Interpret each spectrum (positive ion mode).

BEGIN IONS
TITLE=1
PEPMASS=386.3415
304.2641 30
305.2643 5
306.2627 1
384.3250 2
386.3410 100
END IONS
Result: Ion formula probably C26H44NO+. This scan alone may not settle the call. It comes off at 9.0 min.
Peak assignments: 386.3410 C26H44NO+ (precursor); 304.2641 C20H34NO+ (C6H10 lost)

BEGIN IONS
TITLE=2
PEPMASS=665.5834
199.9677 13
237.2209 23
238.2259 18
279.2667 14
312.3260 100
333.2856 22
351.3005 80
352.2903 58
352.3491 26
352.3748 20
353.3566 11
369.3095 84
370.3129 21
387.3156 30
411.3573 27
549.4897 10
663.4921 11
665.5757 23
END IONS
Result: Ion formula probably C40H77N2O5+. Class: Carboxylic acids and derivatives. It comes off at 9.4 min.
Peak assignments: 665.5757 C40H77N2O5+ (precursor); 411.3573 C24H47N2O3+; 369.3095 C21H41N2O3+; 351.3005 C21H39N2O2+; 312.3260 C20H42NO+; 279.2667 C19H35O+; 237.2209 C16H29O+

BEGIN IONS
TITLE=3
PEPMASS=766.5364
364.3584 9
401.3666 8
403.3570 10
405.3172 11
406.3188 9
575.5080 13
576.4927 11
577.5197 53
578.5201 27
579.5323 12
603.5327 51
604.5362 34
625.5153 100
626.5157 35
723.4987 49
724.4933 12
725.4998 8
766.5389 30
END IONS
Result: Ion formula probably C43H77NO8P+. Class: Glycerophospholipids. It comes off at 9.2 min.
Peak assignments: 766.5389 C43H77NO8P+ (precursor); 724.4933 C40H71NO8P+ (C3H6 lost); 723.4987 C41H72O8P+ (C2H5N lost); 603.5327 C39H71O4+; 579.5323 C37H71O4+; 577.5197 C37H69O4+; 575.5080 C40H65NO+•; 403.3570 C27H47O2+; 364.3584 C24H46NO+

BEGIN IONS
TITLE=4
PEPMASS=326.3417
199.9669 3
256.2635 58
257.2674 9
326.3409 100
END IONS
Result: Tentatively amylamine-C16:0, CCCCCCCCCCCCCCCC(=O)NCCCCC or a related isomer (C21H43NO, [M+H]+). This scan alone may not settle the call. It comes off at 9.0 min.
Peak assignments: 326.3409 C21H44NO+ (precursor); 256.2635 C16H34NO+ (C5H10 lost)
Possible structures for C21H43NO [M+H]+ (probability): 0.20 amylamine-C16:0, CCCCCCCCCCCCCCCC(=O)NCCCCC; 0.80 other

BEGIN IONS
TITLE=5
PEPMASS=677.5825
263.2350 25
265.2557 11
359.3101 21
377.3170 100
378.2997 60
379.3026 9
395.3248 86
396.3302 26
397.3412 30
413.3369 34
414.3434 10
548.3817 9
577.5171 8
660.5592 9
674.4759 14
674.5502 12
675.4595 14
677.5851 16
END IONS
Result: Tentatively CCCCCCCCC=CCCCCCCCC(=O)OC(C=CCCCCCCCC)CCCCCCC(=O)NC(CCCN)C(=O)O or a related isomer (C41H76N2O5, [M+H]+). It comes off at 9.1 min.
Peak assignments: 677.5851 C41H77N2O5+ (precursor); 577.5171 C37H69O4+; 413.3369 C23H45N2O4+; 397.3412 C23H45N2O3+; 395.3248 C23H43N2O3+; 378.2997 C23H40NO3+; 377.3170 C23H41N2O2+
Possible structures for C41H76N2O5 [M+H]+ (probability): 0.23 CCCCCCCCC=CCCCCCCCC(=O)OC(C=CCCCCCCCC)CCCCCCC(=O)NC(CCCN)C(=O)O; 0.77 other

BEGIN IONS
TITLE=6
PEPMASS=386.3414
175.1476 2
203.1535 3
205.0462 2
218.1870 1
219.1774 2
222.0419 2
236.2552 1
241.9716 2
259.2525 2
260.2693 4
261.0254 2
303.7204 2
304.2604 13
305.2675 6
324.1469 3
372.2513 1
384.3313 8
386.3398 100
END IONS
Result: Ion formula probably C26H44NO+. This scan alone may not settle the call. It comes off at 9.0 min.

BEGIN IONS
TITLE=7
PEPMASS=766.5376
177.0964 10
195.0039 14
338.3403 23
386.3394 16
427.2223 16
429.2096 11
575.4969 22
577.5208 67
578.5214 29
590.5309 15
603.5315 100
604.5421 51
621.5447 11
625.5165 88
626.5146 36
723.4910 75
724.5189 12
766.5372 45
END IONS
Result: Tentatively the lipid PE 38:5 (C43H76NO8P, [M+H]+). It comes off at 9.1 min.
Peak assignments: 766.5372 C43H77NO8P+ (precursor); 626.5146 C40H68NO4+; 621.5447 C39H73O5+; 603.5315 C39H71O4+; 590.5309 C41H68NO+; 427.2223 C22H36O6P+; 338.3403 C22H44NO+

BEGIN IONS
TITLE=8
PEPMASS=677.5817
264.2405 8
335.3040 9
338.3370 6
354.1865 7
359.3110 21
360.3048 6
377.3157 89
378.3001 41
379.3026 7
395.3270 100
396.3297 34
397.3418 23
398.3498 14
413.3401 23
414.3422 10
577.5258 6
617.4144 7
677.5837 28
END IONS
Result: Tentatively CCCCCC=CCC=CCCCCCCCCCC(=O)OC(CCCCCCCC)CCCCCCC(=O)NC(CCCN)C(=O)O or a related isomer (C41H76N2O5, [M+H]+). This scan alone may not settle the call. It comes off at 9.0 min.
Peak assignments: 677.5837 C41H77N2O5+ (precursor); 397.3418 C23H45N2O3+; 395.3270 C23H43N2O3+; 378.3001 C23H40NO3+; 377.3157 C23H41N2O2+; 335.3040 C21H39N2O+
Possible structures for C41H76N2O5 [M+H]+ (probability): 0.22 CCCCCC=CCC=CCCCCCCCCCC(=O)OC(CCCCCCCC)CCCCCCC(=O)NC(CCCN)C(=O)O; 0.03 CCCCCC=CCC=CCCCCCCCCCC(=O)OC(CCCCCCC)CCCCCCCC(=O)NC(CCCN)C(=O)O (in silico); 0.75 other

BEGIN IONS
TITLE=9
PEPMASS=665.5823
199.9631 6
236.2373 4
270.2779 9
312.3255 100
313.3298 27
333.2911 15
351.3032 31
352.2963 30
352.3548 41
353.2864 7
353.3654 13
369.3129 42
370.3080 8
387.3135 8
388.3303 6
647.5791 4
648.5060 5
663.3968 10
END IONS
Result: Ion C40H77N2O5+, likely [M+H]+ of C40H76N2O5; structure open. Class: Carboxylic acids and derivatives. This scan alone may not settle the call. It comes off at 9.3 min.
Peak assignments: 351.3032 C26H39+; 333.2911 C21H37N2O+; 312.3255 C20H42NO+; 270.2779 C17H36NO+; 236.2373 C16H30N+
Possible structures for C40H76N2O5 [M+H]+ (probability): 0.19 CCCCCCCCCCCCCC(CC(=O)NC(CCCN)C(=O)O)OC(=O)CCCCCCCCCC1CC1CCCCCC; 0.16 CCCCCCCCCC=CCCCCCCCC(=O)OC(CCCCCCCC)CCCCCCC(=O)NC(CCCN)C(=O)O; 0.65 other

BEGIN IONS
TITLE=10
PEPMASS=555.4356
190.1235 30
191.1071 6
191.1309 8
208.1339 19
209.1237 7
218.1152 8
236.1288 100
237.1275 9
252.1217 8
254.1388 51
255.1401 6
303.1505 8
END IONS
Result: Ion C31H59N2O6+, likely [M+NH4]+ of C31H55NO6; structure open. Another ion of the same compound would help confirm this. It comes off at 9.3 min.
Peak assignments: 254.1388 C13H20NO4+; 252.1217 C13H18NO4+; 237.1275 C17H17O+; 236.1288 C13H18NO3+; 208.1339 C12H18NO2+; 191.1071 C12H15O2+

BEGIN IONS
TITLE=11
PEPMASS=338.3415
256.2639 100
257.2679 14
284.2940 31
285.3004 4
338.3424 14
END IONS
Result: Likely N-cyclohexylhexadecanamide, CCCCCCCCCCCCCCCC(=O)NC1CCCCC1 or a close isomer (C22H43NO, [M+H]+). Class: Fatty Acyls. It comes off at 9.4 min.
Peak assignments: 338.3424 C22H44NO+ (precursor); 284.2940 C18H38NO+ (C4H6 lost); 256.2639 C16H34NO+ (C6H10 lost)
Possible structures for C22H43NO [M+H]+ (probability): 0.72 N-cyclohexylhexadecanamide, CCCCCCCCCCCCCCCC(=O)NC1CCCCC1; 0.28 other

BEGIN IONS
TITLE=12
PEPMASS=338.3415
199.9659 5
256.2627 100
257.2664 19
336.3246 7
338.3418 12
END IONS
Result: Likely N-cyclohexylhexadecanamide, CCCCCCCCCCCCCCCC(=O)NC1CCCCC1 or a close isomer (C22H43NO, [M+H]+). Class: Fatty Acyls. It comes off at 9.1 min.
Peak assignments: 338.3418 C22H44NO+ (precursor); 256.2627 C16H34NO+ (C6H10 lost)
Possible structures for C22H43NO [M+H]+ (probability): 0.74 N-cyclohexylhexadecanamide, CCCCCCCCCCCCCCCC(=O)NC1CCCCC1; 0.26 other

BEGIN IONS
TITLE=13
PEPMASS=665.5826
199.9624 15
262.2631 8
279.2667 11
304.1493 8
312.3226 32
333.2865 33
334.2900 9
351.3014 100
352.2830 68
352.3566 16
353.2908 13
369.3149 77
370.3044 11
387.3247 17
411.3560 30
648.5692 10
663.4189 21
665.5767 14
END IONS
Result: Ion formula probably C40H77N2O5+. It comes off at 9.4 min.
Peak assignments: 665.5767 C40H77N2O5+ (precursor); 411.3560 C24H47N2O3+; 352.3566 C23H46NO+; 352.2830 C21H38NO3+; 351.3014 C21H39N2O2+; 279.2667 C19H35O+

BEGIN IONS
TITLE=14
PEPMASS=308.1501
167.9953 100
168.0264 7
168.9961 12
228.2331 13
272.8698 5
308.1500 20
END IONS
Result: Ion formula probably C17H26NS2+. This scan alone may not settle the call. Much of the strong signal is not assigned to this ion. It comes off at 9.1 min.

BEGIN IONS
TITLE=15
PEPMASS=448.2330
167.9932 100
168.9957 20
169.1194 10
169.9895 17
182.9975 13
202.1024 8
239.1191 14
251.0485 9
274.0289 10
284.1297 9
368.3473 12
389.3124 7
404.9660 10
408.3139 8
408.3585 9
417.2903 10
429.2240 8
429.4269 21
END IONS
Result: Ion formula probably C25H38NO2S2+. This scan alone may not settle the call. It comes off at 9.0 min.

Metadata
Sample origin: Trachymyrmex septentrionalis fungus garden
MS platform: maXis
This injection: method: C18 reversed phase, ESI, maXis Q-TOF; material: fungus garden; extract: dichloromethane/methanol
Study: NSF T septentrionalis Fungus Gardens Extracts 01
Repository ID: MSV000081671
